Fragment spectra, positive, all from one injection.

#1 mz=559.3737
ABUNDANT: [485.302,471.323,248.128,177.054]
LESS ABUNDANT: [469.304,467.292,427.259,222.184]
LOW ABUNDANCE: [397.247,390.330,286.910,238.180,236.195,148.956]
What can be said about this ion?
Ion formula probably C32H51N2O6+. Retention 6.5 min.
Peak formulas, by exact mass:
m/z 485.302 C28H41N2O5+ loss of C4H10O
m/z 471.323 C28H43N2O4+ loss of C4H8O2
m/z 427.259 C25H35N2O4+
m/z 248.128 C14H18NO3+
m/z 238.180 C14H24NO2+
m/z 222.184 C14H24NO+

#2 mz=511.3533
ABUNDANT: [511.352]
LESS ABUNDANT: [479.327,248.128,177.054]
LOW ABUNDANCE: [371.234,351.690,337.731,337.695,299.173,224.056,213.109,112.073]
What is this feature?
Ion formula probably C31H47N2O4+. Retention 6.5 min.
Peak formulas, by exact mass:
m/z 511.352 precursor
m/z 479.327 C30H43N2O3+ loss of CH4O
m/z 371.234 C22H31N2O3+
m/z 248.128 C14H18NO3+

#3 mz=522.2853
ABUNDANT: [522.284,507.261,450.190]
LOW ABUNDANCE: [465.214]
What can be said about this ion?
Candidate ion formulas, none certain: C31H40NO6+ (90% of fragment height). If right, neutral C31H39NO6, [M+H]+. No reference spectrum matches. Retention 6.5 min.

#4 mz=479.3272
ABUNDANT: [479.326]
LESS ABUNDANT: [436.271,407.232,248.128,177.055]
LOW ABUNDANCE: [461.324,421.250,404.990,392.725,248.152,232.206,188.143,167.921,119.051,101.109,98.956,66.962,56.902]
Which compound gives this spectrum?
Candidate ion formulas, none certain: C30H43N2O3+ (61% of fragment height). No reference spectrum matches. Retention 6.6 min.

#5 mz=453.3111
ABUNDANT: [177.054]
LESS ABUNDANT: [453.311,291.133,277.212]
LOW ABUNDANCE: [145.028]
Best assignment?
Ion formula probably C28H41N2O3+. Another ion of the same compound would help confirm this. Retention 6.6 min.
Peak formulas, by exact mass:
m/z 453.311 precursor
m/z 145.028 C9H5O2+

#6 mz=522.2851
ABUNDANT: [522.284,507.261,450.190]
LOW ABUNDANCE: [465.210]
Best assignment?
Candidate ion formulas, none certain: C31H40NO6+ (78% of fragment height). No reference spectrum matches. Retention 6.6 min.

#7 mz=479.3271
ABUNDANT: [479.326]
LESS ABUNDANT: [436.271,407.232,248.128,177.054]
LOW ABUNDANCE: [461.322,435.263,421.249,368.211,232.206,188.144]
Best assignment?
Candidate ion formulas, none certain: C30H43N2O3+ (76% of fragment height). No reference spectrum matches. Retention 6.6 min.

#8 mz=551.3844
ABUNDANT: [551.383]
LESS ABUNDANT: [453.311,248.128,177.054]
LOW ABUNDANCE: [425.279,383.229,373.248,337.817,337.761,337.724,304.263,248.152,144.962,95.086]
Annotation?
Candidate ion formulas, none certain: C34H51N2O4+ (76% of fragment height). If C34H51N2O4+: main product ions: 453.311 C28H41N2O3+, 425.279 C26H37N2O3+, 373.248 C22H33N2O3+, 304.263 C20H34NO+, 248.128 C14H18NO3+, 95.086 C7H11+. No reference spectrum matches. Retention 6.6 min.

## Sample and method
Species: Nandina domestica
MS platform: Orbitrap Fusion
Setting: botanical garden, adult live plants
Material: stem
Study: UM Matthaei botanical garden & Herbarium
